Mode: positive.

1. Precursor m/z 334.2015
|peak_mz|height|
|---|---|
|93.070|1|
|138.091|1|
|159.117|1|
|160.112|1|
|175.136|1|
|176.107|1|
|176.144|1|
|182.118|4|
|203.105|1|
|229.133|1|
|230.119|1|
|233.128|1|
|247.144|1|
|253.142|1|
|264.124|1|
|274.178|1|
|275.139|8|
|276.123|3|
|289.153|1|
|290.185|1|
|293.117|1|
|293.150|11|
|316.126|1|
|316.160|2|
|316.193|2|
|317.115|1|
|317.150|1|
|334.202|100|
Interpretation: Ion formula probably C19H28NO4+. This scan alone may not settle the call. Retention time: 3.5 min.

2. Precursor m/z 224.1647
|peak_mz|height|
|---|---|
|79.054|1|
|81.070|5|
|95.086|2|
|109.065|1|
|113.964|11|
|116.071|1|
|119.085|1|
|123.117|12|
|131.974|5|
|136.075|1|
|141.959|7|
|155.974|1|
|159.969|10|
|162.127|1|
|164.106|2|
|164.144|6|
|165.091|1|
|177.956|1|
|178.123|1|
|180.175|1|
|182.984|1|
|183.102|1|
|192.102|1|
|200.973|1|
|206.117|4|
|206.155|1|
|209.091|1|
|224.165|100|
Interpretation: Ion formula probably C13H22NO2+. Possibly formed in the source. Retention time: 3.5 min.

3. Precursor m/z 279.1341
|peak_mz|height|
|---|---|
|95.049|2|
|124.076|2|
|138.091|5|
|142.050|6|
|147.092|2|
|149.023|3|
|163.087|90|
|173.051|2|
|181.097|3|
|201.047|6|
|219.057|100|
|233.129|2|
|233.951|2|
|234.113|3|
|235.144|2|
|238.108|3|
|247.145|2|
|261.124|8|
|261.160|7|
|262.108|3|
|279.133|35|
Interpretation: Ion formula C14H19N2O4+; adduct and structure open. This scan alone may not settle the call. Retention time: 3.5 min.

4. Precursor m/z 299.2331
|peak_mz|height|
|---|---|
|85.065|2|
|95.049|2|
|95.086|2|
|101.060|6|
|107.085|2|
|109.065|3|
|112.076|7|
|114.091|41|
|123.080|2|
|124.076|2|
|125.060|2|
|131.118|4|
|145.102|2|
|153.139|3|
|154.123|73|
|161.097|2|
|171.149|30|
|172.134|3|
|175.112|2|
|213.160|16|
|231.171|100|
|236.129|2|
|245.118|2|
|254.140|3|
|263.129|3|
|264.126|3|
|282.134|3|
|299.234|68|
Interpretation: Ion C16H31N2O3+, likely [M+H]+ of C16H30N2O3; structure open. Retention time: 3.5 min.
Peak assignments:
101.060 C5H9O2+
112.076 C6H10NO+
114.091 C6H12NO+
154.123 C9H16NO+
171.149 C9H19N2O+
213.160 C11H21N2O2+ (loss of C5H10O)
231.171 C11H23N2O3+ (loss of C5H8)
299.234 C16H31N2O3+ (precursor)

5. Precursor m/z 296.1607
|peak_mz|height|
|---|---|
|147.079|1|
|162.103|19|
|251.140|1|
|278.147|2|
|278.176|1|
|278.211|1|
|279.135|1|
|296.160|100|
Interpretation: Ion C14H22N3O4+, likely [M+H]+ of C14H21N3O4; structure open. Retention time: 3.6 min.
Peak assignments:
162.103 C9H12N3+
296.160 C14H22N3O4+ (precursor)
Candidates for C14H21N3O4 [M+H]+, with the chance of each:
0.19 Cc1cc2nc(N)n(CC(O)C(O)C(O)CO)c2cc1C (in silico)
0.81 something else

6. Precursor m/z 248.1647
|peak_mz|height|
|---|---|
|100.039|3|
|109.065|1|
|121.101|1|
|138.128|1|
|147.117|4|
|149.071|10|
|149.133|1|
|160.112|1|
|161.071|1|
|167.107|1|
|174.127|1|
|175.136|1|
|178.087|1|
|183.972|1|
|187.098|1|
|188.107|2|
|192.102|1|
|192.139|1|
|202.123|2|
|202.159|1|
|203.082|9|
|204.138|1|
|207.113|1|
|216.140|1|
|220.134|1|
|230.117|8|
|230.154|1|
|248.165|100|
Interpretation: Ion formula probably C15H22NO2+. Retention time: 3.6 min.

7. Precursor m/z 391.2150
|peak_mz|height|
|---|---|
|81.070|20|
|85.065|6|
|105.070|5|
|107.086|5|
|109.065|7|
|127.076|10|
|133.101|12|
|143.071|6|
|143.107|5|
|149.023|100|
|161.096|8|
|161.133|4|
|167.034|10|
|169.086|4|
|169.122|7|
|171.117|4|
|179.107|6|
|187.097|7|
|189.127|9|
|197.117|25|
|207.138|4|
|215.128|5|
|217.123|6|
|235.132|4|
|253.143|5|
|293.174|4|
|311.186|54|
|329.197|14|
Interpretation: By mass alone: 169.122 C10H17O2+, 143.107 C8H15O2+, 143.071 C7H11O3+, 133.101 C10H13+, 127.076 C7H11O2+, 109.065 C7H9O+, 105.070 C8H9+, 85.065 C5H9O+, 81.070 C6H9+. Tentative formulas, best first: C19H35O6S+ 0.35. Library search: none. Retention time: 3.6 min.

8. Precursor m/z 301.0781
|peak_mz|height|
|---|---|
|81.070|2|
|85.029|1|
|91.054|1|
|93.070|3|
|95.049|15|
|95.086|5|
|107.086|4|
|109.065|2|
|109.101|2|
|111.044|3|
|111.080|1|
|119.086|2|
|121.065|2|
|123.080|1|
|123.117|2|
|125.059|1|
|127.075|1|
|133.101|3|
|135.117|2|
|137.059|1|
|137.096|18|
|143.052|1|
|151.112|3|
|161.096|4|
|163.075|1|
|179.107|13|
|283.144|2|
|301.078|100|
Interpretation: By mass alone: 137.096 C9H13O+, 127.075 C7H11O2+, 125.059 C7H9O2+, 123.080 C8H11O+, 121.065 C8H9O+, 119.086 C9H11+, 111.080 C7H11O+, 111.044 C6H7O2+, 109.065 C7H9O+, 107.086 C8H11+, 95.086 C7H11+, 95.049 C6H7O+, 93.070 C7H9+, 91.054 C7H7+, 85.029 C4H5O2+, 81.070 C6H9+. No confident formula. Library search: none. Retention time: 3.6 min.

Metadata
Source given for the study: environmental samples
Instrument: Q Exactive
Study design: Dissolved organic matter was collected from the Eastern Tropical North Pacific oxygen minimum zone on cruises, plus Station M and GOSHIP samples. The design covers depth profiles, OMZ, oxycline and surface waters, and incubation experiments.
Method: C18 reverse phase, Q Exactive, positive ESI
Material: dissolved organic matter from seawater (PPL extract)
Extract: solid phase extraction (PPL), methanol
Title: Lab ETNP 2017 and 2018
